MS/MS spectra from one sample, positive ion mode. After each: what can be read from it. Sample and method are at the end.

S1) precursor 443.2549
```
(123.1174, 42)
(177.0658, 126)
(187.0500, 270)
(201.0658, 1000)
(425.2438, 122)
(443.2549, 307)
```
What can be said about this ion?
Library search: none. Ranked ion formulas (unconfirmed): C21H41NaO6P+ (score 0.69, explains 100%). If right, neutral C21H41O6P, [M+Na]+. If C21H41NaO6P+: assigned ions: 425.2438 C21H39NaO5P+, 201.0658 C7H15NaO3P+, 187.0500 C6H13NaO3P+, 177.0658 C5H15NaO3P+, 123.1174 C9H15+. Precursor loses H2O to 425.2438. RT = 50.0 min

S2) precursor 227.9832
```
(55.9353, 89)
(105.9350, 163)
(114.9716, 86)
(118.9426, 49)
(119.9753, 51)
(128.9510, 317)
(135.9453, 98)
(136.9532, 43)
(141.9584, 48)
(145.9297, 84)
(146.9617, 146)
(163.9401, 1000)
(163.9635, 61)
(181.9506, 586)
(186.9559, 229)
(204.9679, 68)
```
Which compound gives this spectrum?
Likely inorganic or metal-containing ion. RT = 50.0 min

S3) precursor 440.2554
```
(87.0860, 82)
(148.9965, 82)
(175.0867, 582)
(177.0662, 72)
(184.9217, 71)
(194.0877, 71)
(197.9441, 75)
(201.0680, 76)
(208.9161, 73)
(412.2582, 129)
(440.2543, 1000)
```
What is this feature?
Tentative composition C25H34N3O4+. A better scan would help confirm this. RT = 49.9 min.
Annotated peaks: 175.0867 C10H11N2O+ | 177.0662 C9H9N2O2+ | 412.2582 C24H34N3O3+ | 440.2543 C25H34N3O4+ (precursor)

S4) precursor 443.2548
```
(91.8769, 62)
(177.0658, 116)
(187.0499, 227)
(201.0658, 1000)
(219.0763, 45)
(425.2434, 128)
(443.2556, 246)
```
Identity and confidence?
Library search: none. Ranked ion formulas (unconfirmed): C25H35N2O5+ (score 0.84, explains 78%). If right, neutral C25H34N2O5, [M+H]+. If C25H35N2O5+: main product ions: 425.2434 C25H33N2O4+, 219.0763 C11H11N2O3+, 201.0658 C11H9N2O2+, 187.0499 C10H7N2O2+, 177.0658 C9H9N2O2+. Precursor loses H2O to 425.2434. RT = 49.9 min

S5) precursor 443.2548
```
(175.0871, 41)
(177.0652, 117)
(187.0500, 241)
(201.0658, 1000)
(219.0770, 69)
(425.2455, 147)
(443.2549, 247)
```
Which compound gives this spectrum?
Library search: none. Ranked ion formulas (unconfirmed): C25H35N2O5+ (score 0.82, explains 79%); C21H41NaO6P+ (score 0.16, explains 85%). If right, neutral C25H34N2O5, [M+H]+. If C25H35N2O5+: assigned ions: 425.2455 C25H33N2O4+, 219.0770 C11H11N2O3+, 201.0658 C11H9N2O2+, 187.0500 C10H7N2O2+, 175.0871 C10H11N2O+. Precursor loses H2O to 425.2455. RT = 49.9 min

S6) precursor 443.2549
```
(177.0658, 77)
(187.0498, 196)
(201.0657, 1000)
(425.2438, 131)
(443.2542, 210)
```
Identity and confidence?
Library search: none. Ranked ion formulas (unconfirmed): C25H35N2O5+ (score 0.76, explains 70%); C21H41NaO6P+ (score 0.08, explains 70%). If right, neutral C25H34N2O5, [M+H]+. If C25H35N2O5+: assigned ions: 425.2438 C25H33N2O4+, 201.0657 C11H9N2O2+, 187.0498 C10H7N2O2+, 177.0658 C9H9N2O2+. Precursor loses H2O to 425.2438. RT = 50.0 min

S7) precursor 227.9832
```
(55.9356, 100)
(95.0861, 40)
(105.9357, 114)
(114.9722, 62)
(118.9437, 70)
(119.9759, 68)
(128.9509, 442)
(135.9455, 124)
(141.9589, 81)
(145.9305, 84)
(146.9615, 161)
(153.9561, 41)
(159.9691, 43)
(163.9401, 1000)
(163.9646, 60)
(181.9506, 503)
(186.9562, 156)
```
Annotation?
Likely inorganic or metal-containing ion. RT = 50.0 min

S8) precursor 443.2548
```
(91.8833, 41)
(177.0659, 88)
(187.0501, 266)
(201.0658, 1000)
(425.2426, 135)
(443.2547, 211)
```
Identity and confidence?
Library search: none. Ranked ion formulas (unconfirmed): C25H35N2O5+ (score 0.82, explains 84%). If right, neutral C25H34N2O5, [M+H]+. If C25H35N2O5+: assigned ions: 425.2426 C25H33N2O4+, 201.0658 C11H9N2O2+, 187.0501 C10H7N2O2+, 177.0659 C9H9N2O2+. RT = 49.9 min

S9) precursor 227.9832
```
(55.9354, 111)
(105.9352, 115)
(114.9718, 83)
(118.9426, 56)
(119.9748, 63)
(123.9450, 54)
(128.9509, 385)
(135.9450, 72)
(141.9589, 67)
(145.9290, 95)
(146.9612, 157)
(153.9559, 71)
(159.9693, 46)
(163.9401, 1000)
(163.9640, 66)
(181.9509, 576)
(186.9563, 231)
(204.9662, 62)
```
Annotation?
Likely inorganic or metal-containing ion. RT = 49.9 min

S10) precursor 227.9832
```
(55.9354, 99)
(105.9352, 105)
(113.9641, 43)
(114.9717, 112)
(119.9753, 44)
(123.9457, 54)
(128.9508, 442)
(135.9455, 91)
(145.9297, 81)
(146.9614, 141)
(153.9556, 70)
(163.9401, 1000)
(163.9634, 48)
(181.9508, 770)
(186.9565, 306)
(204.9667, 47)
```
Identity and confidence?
Likely inorganic or metal-containing ion. RT = 49.9 min

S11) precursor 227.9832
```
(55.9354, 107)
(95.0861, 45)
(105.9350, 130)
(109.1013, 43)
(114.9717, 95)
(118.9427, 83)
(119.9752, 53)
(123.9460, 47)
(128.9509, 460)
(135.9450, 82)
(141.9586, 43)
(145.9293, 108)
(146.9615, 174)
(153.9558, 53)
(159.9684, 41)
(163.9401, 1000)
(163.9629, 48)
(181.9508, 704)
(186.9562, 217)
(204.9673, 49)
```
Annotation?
Likely inorganic or metal-containing ion. RT = 49.9 min

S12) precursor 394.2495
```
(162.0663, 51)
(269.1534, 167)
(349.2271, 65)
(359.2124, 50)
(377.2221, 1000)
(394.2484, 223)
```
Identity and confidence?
Tentative composition C24H32N3O2+. A better scan would help confirm this. RT = 50.0 min.
Annotated peaks: 162.0663 C8H8N3O+ | 269.1534 C18H21O2+ | 349.2271 C23H29N2O+ | 359.2124 C24H27N2O+ | 377.2221 C24H29N2O2+ | 394.2484 C24H32N3O2+ (precursor)

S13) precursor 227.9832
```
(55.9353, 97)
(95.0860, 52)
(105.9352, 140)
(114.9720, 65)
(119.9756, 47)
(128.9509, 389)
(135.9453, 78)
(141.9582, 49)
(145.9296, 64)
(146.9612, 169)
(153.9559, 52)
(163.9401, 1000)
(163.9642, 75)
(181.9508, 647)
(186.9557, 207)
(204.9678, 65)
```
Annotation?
Likely inorganic or metal-containing ion. RT = 49.9 min

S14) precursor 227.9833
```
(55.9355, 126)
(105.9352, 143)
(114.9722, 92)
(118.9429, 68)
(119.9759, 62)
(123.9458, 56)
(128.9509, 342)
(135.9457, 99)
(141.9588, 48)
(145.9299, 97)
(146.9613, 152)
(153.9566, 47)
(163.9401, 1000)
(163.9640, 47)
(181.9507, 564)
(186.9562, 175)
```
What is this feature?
Likely inorganic or metal-containing ion. RT = 50.1 min

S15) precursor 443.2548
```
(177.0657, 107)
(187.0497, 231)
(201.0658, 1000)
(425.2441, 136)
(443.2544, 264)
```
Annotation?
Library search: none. Ranked ion formulas (unconfirmed): C25H35N2O5+ (score 0.77, explains 67%); C21H41NaO6P+ (score 0.21, explains 72%). If right, neutral C25H34N2O5, [M+H]+. If C25H35N2O5+: assigned ions: 425.2441 C25H33N2O4+, 201.0658 C11H9N2O2+, 187.0497 C10H7N2O2+, 177.0657 C9H9N2O2+. Precursor loses H2O to 425.2441. RT = 50.0 min

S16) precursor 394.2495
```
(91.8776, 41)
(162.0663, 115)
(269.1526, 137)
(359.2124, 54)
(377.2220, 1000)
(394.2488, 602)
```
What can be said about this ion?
Tentative composition C24H32N3O2+. A better scan would help confirm this. RT = 49.9 min.
Annotated peaks: 162.0663 C8H8N3O+ | 269.1526 C16H19N3O+• | 359.2124 C24H27N2O+ | 377.2220 C24H29N2O2+ | 394.2488 C24H32N3O2+ (precursor)

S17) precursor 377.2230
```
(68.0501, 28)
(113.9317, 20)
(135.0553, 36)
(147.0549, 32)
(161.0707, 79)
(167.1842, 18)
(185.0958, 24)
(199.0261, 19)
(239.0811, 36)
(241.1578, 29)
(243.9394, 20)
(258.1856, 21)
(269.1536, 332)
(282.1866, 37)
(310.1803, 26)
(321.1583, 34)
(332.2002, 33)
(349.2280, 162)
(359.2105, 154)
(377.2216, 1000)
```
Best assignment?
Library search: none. No confident formula. Precursor loses CO to 349.2280. RT = 50.1 min

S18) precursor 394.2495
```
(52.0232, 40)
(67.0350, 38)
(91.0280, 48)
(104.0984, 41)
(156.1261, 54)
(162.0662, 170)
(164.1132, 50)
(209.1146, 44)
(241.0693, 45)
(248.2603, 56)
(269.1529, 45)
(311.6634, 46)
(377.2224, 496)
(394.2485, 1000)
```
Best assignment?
Tentative composition C24H32N3O2+. RT = 49.9 min.
Annotated peaks: 162.0662 C8H8N3O+ | 377.2224 C24H29N2O2+ | 394.2485 C24H32N3O2+ (precursor)

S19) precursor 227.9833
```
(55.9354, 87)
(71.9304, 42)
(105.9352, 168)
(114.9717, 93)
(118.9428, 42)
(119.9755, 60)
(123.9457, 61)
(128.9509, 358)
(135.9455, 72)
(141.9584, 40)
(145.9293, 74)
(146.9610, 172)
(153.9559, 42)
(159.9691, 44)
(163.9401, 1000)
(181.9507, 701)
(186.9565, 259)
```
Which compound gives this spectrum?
Likely inorganic or metal-containing ion. RT = 50.0 min

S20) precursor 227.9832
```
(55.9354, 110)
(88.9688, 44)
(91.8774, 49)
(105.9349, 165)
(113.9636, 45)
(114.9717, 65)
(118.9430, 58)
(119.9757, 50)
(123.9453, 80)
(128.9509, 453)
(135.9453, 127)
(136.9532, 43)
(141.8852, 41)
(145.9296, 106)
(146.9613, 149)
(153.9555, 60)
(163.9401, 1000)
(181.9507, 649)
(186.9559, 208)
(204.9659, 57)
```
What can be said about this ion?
Likely inorganic or metal-containing ion. RT = 50.0 min

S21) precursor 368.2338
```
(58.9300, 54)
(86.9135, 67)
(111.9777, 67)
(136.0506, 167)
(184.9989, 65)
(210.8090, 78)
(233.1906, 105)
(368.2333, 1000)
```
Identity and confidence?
Tentative composition C22H30N3O2+. Another ion of the same compound would help confirm this. RT = 49.9 min

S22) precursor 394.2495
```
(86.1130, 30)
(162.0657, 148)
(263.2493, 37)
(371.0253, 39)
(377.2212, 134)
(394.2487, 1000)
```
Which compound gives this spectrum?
Tentative composition C24H32N3O2+. RT = 49.9 min.
Annotated peaks: 162.0657 C8H8N3O+ | 377.2212 C24H29N2O2+ | 394.2487 C24H32N3O2+ (precursor)

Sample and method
Organism or sample type: Streptomyces coelicolor
Instrument: Diones UltiMate 3000
Preparation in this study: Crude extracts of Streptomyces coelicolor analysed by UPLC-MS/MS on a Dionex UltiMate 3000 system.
Dataset: Streptomyces data August 2019
